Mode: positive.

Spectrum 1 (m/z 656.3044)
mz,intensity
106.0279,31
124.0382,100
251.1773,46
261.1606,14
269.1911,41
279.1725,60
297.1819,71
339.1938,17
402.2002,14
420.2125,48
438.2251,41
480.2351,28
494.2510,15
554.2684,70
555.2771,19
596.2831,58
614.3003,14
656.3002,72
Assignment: Likely formula C35H45NO11 ([M+H]+, ion C35H46NO11+). (p = 0.81). RT = 5.6 min.
Candidates for C35H45NO11 [M+H]+, with the chance of each: C=C1CC(OC(C)=O)C(OC(=O)c2cccnc2)C(C)(C)C=CC(C)C(=O)C2(OC(C)=O)CC(C)C(OC(=O)CC)C2C1OC(C)=O (0.41); not listed (0.59)
Peak formulas, by exact mass: 106.0279 C6H4NO+; 124.0382 C6H6NO2+; 251.1773 C19H23+; 261.1606 C20H21+; 279.1725 C20H23O+; 297.1819 C20H25O2+; 339.1938 C22H27O3+; 402.2002 C23H30O6+•; 420.2125 C26H30NO4+; 438.2251 C26H32NO5+; 480.2351 C28H34NO6+; 494.2510 C29H36NO6+; 596.2831 C33H42NO9+ (C2H4O2 lost); 614.3003 C34H46O10+•; 656.3002 precursor

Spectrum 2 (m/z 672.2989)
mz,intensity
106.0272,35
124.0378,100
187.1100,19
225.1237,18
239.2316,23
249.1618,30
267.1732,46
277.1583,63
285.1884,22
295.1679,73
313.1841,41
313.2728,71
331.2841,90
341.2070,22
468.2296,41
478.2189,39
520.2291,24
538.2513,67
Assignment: Best ion formula, uncertain: C35H46NO12+. (p = 0.57). RT = 5.6 min.
Peak formulas, by exact mass: 187.1100 C13H15O+; 249.1618 C19H21+; 267.1732 C19H23O+; 295.1679 C20H23O2+; 313.1841 C13H29O8+; 313.2728 C19H37O3+; 331.2841 C22H37NO+•; 341.2070 C22H29O3+; 468.2296 C24H36O9+•; 478.2189 C28H32NO6+; 520.2291 C30H34NO7+; 538.2513 C31H38O8+•

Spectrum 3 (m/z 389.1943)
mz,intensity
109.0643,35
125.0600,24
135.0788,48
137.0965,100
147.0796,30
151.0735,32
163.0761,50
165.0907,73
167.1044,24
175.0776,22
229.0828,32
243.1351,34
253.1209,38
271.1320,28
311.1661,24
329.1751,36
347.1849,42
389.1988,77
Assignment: Mass differences fit C6H10O4 to 243.1351. By mass alone: 109.0643 C7H9O+. RT = 5.6 min

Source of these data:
Species: Euphorbia lagascae
Acquired on: maXis
Study design: Pooled ethyl acetate extracts of 43 Euphorbia species from a botanical garden greenhouse were profiled by LC-MS/MS to compare specialized metabolite diversity across species and subgeneric clades. The design is a species survey with one pooled extract per species.
Material: whole plant, pooled specimens
Setting: botanical garden greenhouse
Method: LC-MS/MS reverse phase C18, ESI positive, qTOF maXis II
Extract: ethyl acetate then acetonitrile
Dataset: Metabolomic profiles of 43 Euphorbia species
